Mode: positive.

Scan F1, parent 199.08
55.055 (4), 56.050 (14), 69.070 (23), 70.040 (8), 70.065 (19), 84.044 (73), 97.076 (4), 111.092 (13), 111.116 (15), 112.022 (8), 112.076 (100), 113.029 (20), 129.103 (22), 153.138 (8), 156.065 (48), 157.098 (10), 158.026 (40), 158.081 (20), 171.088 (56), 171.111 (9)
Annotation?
Fragments with one fitting formula: 111.116 C8H15+, 70.040 C2H4N3+, 69.070 C5H9+. It comes off at 7.4 min.

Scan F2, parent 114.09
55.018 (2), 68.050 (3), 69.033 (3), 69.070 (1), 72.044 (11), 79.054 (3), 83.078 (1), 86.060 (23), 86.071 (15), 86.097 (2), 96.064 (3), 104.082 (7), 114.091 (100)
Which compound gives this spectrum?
Fragments with one fitting formula: 86.097 C5H12N+, 86.071 C3H8N3+, 86.060 C4H8NO+, 72.044 C3H6NO+, 69.070 C5H9+, 69.033 C4H5O+, 68.050 C4H6N+, 55.018 C3H3O+. It comes off at 7.4 min.

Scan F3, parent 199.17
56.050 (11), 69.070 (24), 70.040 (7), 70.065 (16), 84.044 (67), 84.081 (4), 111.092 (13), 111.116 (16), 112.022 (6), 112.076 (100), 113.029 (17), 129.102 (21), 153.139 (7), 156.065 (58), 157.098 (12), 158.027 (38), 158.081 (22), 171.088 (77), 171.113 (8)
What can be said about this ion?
Fragments with one fitting formula: 111.116 C8H15+, 69.070 C5H9+. It comes off at 7.4 min.

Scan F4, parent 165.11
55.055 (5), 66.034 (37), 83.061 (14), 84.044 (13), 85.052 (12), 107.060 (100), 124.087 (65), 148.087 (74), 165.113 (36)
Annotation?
Fragments with one fitting formula: 83.061 C4H7N2+. It comes off at 7.4 min.

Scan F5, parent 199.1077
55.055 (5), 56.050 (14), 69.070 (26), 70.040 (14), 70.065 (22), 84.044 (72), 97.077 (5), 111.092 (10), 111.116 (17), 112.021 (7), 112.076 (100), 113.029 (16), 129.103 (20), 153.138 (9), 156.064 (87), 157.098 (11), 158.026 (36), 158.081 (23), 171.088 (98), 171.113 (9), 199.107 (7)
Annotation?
Fragments with one fitting formula: 171.113 C8H15N2O2+, 171.088 C6H11N4O2+, 158.081 C7H12NO3+, 157.098 C7H13N2O2+, 129.103 C6H13N2O+, 112.076 C6H10NO+, 111.116 C8H15+, 111.092 C6H11N2+, 97.077 C5H9N2+, 84.044 C4H6NO+, 70.065 C4H8N+, 69.070 C5H9+, 56.050 C3H6N+. It comes off at 7.4 min.

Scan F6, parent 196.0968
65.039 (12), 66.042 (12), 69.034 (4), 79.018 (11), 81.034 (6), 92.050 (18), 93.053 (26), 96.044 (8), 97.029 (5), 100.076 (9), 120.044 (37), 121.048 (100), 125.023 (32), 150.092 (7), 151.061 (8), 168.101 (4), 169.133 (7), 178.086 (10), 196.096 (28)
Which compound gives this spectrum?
Fragments with one fitting formula: 150.092 C9H12NO+, 100.076 C5H10NO+, 97.029 C5H5O2+, 96.044 C5H6NO+, 92.050 C6H6N+, 81.034 C5H5O+, 79.018 C5H3O+, 65.039 C5H5+. It comes off at 7.4 min.

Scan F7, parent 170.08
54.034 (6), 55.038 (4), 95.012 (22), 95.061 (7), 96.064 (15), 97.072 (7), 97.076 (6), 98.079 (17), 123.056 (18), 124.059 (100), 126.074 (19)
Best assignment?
Fragments with one fitting formula: 123.056 C6H7N2O+, 97.076 C5H9N2+, 95.061 C5H7N2+, 95.012 C5H3O2+, 54.034 C3H4N+. It comes off at 7.5 min.

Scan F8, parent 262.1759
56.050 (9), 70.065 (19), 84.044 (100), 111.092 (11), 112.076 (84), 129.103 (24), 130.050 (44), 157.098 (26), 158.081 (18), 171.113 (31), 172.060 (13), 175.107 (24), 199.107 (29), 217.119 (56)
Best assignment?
Fragments with one fitting formula: 171.113 C8H15N2O2+, 158.081 C7H12NO3+, 157.098 C7H13N2O2+, 130.050 C5H8NO3+, 129.103 C6H13N2O+, 112.076 C6H10NO+, 111.092 C6H11N2+, 84.044 C4H6NO+, 70.065 C4H8N+, 56.050 C3H6N+. It comes off at 7.5 min.

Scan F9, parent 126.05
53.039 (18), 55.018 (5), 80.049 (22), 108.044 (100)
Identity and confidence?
Fragments with one fitting formula: 53.039 C4H5+. It comes off at 7.5 min.

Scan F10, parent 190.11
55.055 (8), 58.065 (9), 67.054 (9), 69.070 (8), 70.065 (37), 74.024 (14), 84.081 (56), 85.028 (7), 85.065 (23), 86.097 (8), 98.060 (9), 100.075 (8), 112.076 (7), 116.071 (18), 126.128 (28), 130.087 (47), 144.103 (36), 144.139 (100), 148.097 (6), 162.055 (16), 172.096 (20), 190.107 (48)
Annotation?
Fragments with one fitting formula: 126.128 C8H16N+, 86.097 C5H12N+, 84.081 C5H10N+, 70.065 C4H8N+, 69.070 C5H9+, 67.054 C5H7+, 58.065 C3H8N+, 55.055 C4H7+. It comes off at 7.5 min.

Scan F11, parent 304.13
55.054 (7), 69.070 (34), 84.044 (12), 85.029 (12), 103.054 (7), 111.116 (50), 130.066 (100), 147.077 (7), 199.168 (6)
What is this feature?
Fragments with one fitting formula: 130.066 C9H8N+, 111.116 C8H15+, 103.054 C8H7+, 85.029 C4H5O2+, 84.044 C4H6NO+, 69.070 C5H9+, 55.054 C4H7+. It comes off at 7.5 min.

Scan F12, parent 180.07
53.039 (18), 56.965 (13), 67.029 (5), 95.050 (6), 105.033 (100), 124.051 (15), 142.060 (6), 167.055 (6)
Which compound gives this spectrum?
No confident match or formula. It comes off at 7.5 min.

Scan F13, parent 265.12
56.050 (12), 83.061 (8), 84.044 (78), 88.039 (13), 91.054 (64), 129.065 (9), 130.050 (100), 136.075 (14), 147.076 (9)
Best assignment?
Fragments with one fitting formula: 147.076 C5H11N2O3+, 130.050 C5H8NO3+, 91.054 C7H7+, 88.039 C3H6NO2+, 84.044 C4H6NO+, 83.061 C4H7N2+, 56.050 C3H6N+. It comes off at 7.5 min.

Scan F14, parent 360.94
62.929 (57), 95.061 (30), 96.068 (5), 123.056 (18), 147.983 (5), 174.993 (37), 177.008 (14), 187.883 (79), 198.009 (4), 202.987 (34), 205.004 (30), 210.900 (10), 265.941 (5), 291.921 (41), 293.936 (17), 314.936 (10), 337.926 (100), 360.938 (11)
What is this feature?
Fragments with one fitting formula: 123.056 C6H7N2O+, 95.061 C5H7N2+. It comes off at 7.5 min.

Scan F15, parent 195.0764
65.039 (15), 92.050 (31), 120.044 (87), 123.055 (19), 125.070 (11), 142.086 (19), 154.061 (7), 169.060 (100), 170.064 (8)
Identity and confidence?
Fragments with one fitting formula: 154.061 C6H8N3O2+, 92.050 C6H6N+, 65.039 C5H5+. It comes off at 7.5 min.

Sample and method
Species: Homo sapiens
Mass spectrometer: Q Exactive
Clinical group: resistant hypertension patients
Smoking: ExSmoker
Material: urine
Method: pHILIC, Q Exactive, positive mode MS/MS
Extract: chloroform/methanol/water (1:3:1)
Data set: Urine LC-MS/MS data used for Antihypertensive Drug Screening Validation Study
